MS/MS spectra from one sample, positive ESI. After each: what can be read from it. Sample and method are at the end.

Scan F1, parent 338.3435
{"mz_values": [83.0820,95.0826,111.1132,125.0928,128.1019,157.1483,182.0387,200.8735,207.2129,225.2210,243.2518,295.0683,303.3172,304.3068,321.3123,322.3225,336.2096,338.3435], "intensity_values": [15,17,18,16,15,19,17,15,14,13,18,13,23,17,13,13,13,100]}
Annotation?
Ion formula probably C22H44NO+. A better scan would help confirm this. Elutes at 400 s.

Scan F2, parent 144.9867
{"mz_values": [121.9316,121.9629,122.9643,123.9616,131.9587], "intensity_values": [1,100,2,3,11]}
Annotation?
Reads as inorganic or metal-containing ion. Elutes at 392 s.

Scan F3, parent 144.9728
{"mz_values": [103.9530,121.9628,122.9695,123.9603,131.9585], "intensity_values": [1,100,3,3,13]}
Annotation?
Reads as inorganic or metal-containing ion. A better scan would help confirm this. Elutes at 408 s.

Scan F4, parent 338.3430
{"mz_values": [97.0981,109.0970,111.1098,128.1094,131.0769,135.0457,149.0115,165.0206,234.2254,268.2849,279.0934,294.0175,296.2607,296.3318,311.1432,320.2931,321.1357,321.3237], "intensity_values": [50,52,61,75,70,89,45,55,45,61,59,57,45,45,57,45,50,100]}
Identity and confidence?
Mass differences fit C2H2O to 296.3318. Ion formula probably C22H44NO+. A better scan would help confirm this. Elutes at 408 s.

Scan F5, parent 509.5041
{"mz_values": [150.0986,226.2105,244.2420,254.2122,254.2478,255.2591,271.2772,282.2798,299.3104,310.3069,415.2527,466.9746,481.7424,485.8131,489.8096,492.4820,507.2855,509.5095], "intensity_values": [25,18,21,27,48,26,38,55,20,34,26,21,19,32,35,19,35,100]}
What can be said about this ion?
Composition C32H65N2O2+; not identified further. A better scan would help confirm this. Elutes at 424 s.

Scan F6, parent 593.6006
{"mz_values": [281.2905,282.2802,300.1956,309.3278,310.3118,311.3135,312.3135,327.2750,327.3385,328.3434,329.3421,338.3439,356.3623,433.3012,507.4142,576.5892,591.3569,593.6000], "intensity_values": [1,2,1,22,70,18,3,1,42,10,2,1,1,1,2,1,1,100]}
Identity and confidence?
Tentatively CCCCCCCCCCCCCCCCCC(=O)NCCNC(=O)CCCCCCCCCCCCCCCCC or a related isomer (C38H76N2O2, [M+H]+). Elutes at 411 s.
Candidates for C38H76N2O2 [M+H]+, with the chance of each: CCCCCCCCCCCCCCCCCC(=O)NCCNC(=O)CCCCCCCCCCCCCCCCC, p=44% | not listed, p=56%

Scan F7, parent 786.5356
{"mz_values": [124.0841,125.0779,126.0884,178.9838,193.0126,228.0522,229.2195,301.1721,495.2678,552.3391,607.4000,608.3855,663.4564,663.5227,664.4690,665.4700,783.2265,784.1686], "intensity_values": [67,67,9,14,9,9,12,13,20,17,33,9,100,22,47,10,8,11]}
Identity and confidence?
Ion formula probably C42H77NO10P+. A better scan would help confirm this. Elutes at 388 s.

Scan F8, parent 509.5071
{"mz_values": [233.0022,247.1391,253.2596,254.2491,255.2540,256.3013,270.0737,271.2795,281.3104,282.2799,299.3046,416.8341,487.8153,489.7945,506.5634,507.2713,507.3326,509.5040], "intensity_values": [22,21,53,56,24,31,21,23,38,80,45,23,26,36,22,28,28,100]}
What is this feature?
Ion formula probably C32H65N2O2+. A better scan would help confirm this. Elutes at 421 s.

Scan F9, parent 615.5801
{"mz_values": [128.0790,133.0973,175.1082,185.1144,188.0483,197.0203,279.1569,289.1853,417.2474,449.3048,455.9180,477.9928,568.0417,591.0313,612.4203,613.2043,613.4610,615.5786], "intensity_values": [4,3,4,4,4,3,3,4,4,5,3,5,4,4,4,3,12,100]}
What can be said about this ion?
Composition C38H76N2NaO2+; not identified further. Another ion of the same compound would help confirm this. Elutes at 408 s.

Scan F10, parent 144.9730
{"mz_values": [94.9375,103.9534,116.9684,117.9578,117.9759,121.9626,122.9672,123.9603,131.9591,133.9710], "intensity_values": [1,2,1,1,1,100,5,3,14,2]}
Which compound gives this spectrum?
Reads as inorganic or metal-containing ion. Elutes at 424 s.

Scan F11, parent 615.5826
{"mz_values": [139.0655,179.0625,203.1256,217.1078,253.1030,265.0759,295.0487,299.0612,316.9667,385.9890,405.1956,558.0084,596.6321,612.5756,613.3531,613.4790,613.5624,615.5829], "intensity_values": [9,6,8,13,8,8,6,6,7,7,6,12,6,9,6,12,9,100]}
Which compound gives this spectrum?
Composition C38H76N2NaO2+; not identified further. Another ion of the same compound would help confirm this. Elutes at 408 s.

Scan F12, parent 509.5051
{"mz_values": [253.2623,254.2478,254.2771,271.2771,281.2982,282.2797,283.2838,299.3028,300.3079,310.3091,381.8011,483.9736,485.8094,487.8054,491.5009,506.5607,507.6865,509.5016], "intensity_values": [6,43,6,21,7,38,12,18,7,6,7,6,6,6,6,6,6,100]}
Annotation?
Composition C32H65N2O2+; not identified further. A better scan would help confirm this. Elutes at 422 s.

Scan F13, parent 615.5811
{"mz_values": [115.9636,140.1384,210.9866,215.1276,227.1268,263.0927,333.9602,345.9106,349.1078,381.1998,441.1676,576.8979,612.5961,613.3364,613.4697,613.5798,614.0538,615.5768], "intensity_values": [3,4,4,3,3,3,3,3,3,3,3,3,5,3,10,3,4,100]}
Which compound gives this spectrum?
Composition C38H76N2NaO2+; not identified further. Another ion of the same compound would help confirm this. Elutes at 409 s.

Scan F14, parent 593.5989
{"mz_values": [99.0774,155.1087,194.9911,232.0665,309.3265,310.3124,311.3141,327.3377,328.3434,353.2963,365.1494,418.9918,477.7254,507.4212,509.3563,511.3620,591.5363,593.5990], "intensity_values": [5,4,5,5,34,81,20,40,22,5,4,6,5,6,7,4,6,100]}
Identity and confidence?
Tentatively CCCCCCCCCCCCCCCCCC(=O)NCCNC(=O)CCCCCCCCCCCCCCCCC or a related isomer (C38H76N2O2, [M+H]+). Elutes at 405 s.
Candidates for C38H76N2O2 [M+H]+, with the chance of each: CCCCCCCCCCCCCCCCCC(=O)NCCNC(=O)CCCCCCCCCCCCCCCCC, p=40% | not listed, p=60%

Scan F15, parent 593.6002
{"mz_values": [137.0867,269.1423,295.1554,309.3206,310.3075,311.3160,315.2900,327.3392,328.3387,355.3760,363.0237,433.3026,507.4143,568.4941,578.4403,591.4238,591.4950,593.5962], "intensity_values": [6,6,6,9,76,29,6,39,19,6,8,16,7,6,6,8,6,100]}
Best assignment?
Ion formula probably C38H77N2O2+. Elutes at 404 s.
Candidates for C38H76N2O2 [M+H]+, with the chance of each: CCCCCCCCCCCCCCCCCC(=O)NCCNC(=O)CCCCCCCCCCCCCCCCC, p=43% | not listed, p=57%

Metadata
MS platform: maXis
Run type: blank
Title: DrugMetabolism
Repository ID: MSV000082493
